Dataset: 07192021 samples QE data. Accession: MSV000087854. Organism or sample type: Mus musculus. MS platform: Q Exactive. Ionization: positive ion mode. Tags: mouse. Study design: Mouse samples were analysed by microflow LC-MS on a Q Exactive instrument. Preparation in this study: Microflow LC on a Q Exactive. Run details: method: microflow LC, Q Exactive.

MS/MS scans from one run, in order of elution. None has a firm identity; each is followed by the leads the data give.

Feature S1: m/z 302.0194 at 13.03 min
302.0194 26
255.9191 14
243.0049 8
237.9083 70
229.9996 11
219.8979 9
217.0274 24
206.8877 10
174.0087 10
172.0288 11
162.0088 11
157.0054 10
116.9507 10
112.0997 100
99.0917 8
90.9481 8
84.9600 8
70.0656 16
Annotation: Fragments with one fitting formula: 99.0917 C5H11N2+, 70.0656 C4H8N+. No formula scored well. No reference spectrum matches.

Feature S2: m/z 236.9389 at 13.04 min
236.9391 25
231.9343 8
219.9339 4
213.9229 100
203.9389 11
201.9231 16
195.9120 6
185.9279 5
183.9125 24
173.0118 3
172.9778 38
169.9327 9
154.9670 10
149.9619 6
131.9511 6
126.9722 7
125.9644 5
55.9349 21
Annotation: Reads as inorganic or metal-containing ion.

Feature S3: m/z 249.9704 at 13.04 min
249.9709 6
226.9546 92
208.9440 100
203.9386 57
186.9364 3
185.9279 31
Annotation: Reads as inorganic or metal-containing ion.
